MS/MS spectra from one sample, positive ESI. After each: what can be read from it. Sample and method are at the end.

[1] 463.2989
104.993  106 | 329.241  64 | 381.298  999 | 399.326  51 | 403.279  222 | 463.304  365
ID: Mass differences fit C2H4O2 to 403.279. Candidate ion formulas, none certain: C22H43N2O8+, score 0.15. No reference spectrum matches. RT 221 s.

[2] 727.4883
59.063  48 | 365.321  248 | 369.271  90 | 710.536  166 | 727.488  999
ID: Best ion formula, uncertain: C42H67N2O8+. This ion alone may not settle the call. RT 223 s.

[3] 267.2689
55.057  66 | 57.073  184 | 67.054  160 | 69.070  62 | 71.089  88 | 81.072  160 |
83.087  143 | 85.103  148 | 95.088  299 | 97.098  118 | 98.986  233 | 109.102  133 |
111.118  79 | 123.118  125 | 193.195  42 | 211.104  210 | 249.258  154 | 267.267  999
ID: Composition C18H35O+; not identified further. RT 224 s.

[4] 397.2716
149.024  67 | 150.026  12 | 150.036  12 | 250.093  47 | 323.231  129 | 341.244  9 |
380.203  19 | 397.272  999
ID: Composition C21H42KO4+; not identified further. This ion alone may not settle the call. RT 224 s.

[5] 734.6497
267.268  111 C18H35O+ | 341.305  587 C21H41O3+ | 359.316  999 C21H43O4+ | 376.342  483 C21H46NO4+
ID: A weak lead: MG 18:0, C21H42O4, [2M+NH4]+. This ion alone may not settle the call. RT 225 s.

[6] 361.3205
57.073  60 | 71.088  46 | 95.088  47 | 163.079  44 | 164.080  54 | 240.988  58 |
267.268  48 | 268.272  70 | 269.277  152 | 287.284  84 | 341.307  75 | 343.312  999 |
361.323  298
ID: Best ion formula, uncertain: C21H43O4+. The selected precursor is its M+2 isotope peak. RT 233 s.

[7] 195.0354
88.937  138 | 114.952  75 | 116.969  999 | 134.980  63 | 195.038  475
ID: Reads as inorganic or metal-containing ion. RT 237 s.

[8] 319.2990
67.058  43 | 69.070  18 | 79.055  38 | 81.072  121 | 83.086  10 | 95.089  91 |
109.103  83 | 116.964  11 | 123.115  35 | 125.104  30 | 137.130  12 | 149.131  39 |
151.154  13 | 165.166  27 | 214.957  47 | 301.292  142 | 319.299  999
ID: Best ion formula, uncertain: C22H39O+. This scan alone may not settle the call. RT 238 s.

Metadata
Source: Homo sapiens
Material: fasted plasma
Method: positive mode QTOF
Clinical group: bipolar disorder (type I)
Dataset: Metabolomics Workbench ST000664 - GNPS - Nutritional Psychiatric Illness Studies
